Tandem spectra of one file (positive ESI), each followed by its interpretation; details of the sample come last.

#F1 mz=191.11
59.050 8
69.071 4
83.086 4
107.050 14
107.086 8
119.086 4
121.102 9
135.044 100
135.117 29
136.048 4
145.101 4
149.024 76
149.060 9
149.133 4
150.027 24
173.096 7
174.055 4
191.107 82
Formula: undetermined. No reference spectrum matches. Elutes at 2379 s.

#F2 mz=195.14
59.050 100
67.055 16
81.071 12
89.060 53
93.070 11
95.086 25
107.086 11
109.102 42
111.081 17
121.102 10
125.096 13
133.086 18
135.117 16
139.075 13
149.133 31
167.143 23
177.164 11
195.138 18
By mass alone: 167.143 C11H19O+, 149.133 C11H17+, 139.075 C8H11O2+, 135.117 C10H15+, 125.096 C8H13O+, 121.102 C9H13+, 111.081 C7H11O+, 109.102 C8H13+, 107.086 C8H11+, 95.086 C7H11+, 93.070 C7H9+, 89.060 C4H9O2+. Formula: undetermined. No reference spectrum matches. Elutes at 2384 s.

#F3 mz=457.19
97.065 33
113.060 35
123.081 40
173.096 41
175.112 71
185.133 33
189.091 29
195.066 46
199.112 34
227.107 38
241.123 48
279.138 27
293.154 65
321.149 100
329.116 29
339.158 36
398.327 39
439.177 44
By mass alone: 123.081 C8H11O+, 113.060 C6H9O2+, 97.065 C6H9O+. Formula: undetermined. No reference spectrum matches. Elutes at 2393 s.

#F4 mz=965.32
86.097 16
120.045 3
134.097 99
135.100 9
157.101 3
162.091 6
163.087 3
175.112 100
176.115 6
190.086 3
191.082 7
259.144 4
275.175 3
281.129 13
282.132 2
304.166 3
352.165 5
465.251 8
By mass alone: 134.097 C9H12N+, 86.097 C5H12N+. Formula: undetermined. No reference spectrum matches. Elutes at 2400 s.

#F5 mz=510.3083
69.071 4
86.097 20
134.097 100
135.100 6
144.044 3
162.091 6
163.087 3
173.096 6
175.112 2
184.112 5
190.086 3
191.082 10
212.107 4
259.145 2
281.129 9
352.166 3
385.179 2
By mass alone: 162.091 C10H12NO+, 134.097 C9H12N+. Formula: undetermined. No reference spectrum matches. Elutes at 2404 s.

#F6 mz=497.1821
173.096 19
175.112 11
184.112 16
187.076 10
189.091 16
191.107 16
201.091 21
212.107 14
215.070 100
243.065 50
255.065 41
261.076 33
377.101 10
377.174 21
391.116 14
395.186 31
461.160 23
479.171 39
Formula: undetermined. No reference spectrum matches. Elutes at 2416 s.

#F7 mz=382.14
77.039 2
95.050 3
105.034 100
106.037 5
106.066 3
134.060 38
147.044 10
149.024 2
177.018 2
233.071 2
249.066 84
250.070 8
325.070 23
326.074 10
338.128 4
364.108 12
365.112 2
Formula: undetermined. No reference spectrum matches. Elutes at 2465 s.

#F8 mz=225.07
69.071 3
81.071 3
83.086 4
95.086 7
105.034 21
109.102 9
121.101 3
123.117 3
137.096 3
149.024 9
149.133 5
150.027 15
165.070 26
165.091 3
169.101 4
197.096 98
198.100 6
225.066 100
By mass alone: 109.102 C8H13+, 95.086 C7H11+. Formula: undetermined. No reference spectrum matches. Elutes at 2476 s.

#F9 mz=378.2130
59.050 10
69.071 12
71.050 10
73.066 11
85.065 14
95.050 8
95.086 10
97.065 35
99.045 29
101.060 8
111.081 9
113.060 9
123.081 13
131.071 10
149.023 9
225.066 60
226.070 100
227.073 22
By mass alone: 131.071 C6H11O3+, 123.081 C8H11O+, 113.060 C6H9O2+, 111.081 C7H11O+, 101.060 C5H9O2+, 99.045 C5H7O2+, 97.065 C6H9O+, 95.086 C7H11+, 95.050 C6H7O+. Formula: undetermined. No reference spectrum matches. Elutes at 2477 s.

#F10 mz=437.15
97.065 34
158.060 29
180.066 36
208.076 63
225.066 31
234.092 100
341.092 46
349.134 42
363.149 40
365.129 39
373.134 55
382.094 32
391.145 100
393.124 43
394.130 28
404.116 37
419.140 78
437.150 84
Reads as metal adduct ion. Elutes at 2478 s.

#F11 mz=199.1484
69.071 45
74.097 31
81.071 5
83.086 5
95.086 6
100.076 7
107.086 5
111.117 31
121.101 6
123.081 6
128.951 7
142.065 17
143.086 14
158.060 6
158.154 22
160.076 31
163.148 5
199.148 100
By mass alone: 143.086 C11H11+, 121.101 C9H13+, 107.086 C8H11+, 95.086 C7H11+. Formula: undetermined. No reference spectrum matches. Elutes at 2478 s.

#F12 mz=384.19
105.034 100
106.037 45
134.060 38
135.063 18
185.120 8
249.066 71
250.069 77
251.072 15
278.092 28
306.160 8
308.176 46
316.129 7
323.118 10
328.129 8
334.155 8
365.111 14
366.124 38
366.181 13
Formula: undetermined. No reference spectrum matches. Elutes at 2479 s.

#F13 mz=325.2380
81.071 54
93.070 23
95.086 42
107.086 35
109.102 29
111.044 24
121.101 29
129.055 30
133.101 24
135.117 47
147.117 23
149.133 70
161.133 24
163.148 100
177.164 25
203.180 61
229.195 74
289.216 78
By mass alone: 163.148 C12H19+, 161.133 C12H17+, 149.133 C11H17+, 147.117 C11H15+, 135.117 C10H15+, 133.101 C10H13+, 129.055 C6H9O3+, 121.101 C9H13+, 111.044 C6H7O2+, 109.102 C8H13+, 107.086 C8H11+, 95.086 C7H11+, 93.070 C7H9+. Formula: undetermined. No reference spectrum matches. Elutes at 2482 s.

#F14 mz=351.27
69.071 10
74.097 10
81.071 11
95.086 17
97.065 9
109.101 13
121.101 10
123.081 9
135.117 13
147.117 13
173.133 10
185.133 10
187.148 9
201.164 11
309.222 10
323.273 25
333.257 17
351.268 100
By mass alone: 173.133 C13H17+, 147.117 C11H15+, 135.117 C10H15+, 123.081 C8H11O+, 121.101 C9H13+, 109.101 C8H13+, 97.065 C6H9O+, 95.086 C7H11+. Formula: undetermined. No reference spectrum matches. Elutes at 2483 s.

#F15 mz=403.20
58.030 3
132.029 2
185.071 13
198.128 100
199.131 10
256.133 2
Formula: undetermined. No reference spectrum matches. Elutes at 2497 s.

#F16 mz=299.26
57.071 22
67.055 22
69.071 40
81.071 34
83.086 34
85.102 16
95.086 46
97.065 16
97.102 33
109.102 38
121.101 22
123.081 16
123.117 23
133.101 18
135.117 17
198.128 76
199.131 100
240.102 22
By mass alone: 123.117 C9H15+, 109.102 C8H13+, 97.102 C7H13+, 97.065 C6H9O+, 95.086 C7H11+. Formula: undetermined. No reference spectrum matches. Elutes at 2500 s.

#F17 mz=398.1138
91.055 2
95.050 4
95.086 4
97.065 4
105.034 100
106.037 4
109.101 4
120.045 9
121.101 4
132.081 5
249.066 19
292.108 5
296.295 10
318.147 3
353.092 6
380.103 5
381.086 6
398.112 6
By mass alone: 132.081 C9H10N+. Formula: undetermined. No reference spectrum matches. Elutes at 2501 s.

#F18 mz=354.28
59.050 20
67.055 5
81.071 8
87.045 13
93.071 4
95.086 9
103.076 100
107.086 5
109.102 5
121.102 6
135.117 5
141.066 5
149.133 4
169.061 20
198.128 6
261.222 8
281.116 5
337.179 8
By mass alone: 135.117 C10H15+, 121.102 C9H13+, 109.102 C8H13+, 107.086 C8H11+, 103.076 C5H11O2+. Formula: undetermined. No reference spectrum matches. Elutes at 2504 s.

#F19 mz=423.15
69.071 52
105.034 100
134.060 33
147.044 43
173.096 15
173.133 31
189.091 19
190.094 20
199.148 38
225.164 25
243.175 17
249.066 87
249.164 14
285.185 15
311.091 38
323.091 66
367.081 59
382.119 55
By mass alone: 173.133 C13H17+. Formula: undetermined. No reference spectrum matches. Elutes at 2511 s.

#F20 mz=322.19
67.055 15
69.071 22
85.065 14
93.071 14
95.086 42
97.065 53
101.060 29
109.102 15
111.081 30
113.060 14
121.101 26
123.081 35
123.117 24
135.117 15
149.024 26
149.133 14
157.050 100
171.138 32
By mass alone: 171.138 C10H19O2+, 149.133 C11H17+, 135.117 C10H15+, 123.117 C9H15+, 123.081 C8H11O+, 121.101 C9H13+, 113.060 C6H9O2+, 111.081 C7H11O+, 109.102 C8H13+, 101.060 C5H9O2+, 97.065 C6H9O+, 95.086 C7H11+. Formula: undetermined. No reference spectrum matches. Elutes at 2516 s.

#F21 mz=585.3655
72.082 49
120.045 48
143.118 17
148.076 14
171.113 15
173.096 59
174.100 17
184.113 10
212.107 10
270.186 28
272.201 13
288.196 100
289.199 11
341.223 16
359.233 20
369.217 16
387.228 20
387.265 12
By mass alone: 171.113 C8H15N2O2+, 143.118 C7H15N2O+. Formula: undetermined. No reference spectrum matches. Elutes at 2517 s.

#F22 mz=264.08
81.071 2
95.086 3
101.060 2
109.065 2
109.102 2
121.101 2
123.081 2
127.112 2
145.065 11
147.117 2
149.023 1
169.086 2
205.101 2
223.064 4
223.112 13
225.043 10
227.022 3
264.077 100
By mass alone: 147.117 C11H15+, 123.081 C8H11O+, 121.101 C9H13+, 109.102 C8H13+, 109.065 C7H9O+, 95.086 C7H11+. Formula: undetermined. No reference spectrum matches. Elutes at 2531 s.

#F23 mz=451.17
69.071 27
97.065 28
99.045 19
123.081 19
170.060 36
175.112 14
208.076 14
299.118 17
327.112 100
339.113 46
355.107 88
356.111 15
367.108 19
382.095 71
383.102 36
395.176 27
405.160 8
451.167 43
By mass alone: 123.081 C8H11O+, 97.065 C6H9O+. Formula: undetermined. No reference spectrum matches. Elutes at 2532 s.

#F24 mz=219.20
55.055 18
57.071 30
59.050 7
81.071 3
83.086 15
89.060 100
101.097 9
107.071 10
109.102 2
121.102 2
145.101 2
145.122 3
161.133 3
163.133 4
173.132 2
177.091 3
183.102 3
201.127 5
Formula: undetermined. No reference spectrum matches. Elutes at 2548 s.

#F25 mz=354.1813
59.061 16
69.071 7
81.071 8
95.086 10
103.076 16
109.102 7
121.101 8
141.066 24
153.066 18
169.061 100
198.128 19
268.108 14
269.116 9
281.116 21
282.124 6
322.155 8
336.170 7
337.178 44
By mass alone: 169.061 C7H9N2O3+, 153.066 C7H9N2O2+, 141.066 C6H9N2O2+, 121.101 C9H13+, 109.102 C8H13+, 103.076 C5H11O2+, 95.086 C7H11+. Formula: undetermined. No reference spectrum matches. Elutes at 2548 s.

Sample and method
Source: Aspergillus terreus
Instrument: Q Exactive
Data set: FAC-MS A terreus
Accession: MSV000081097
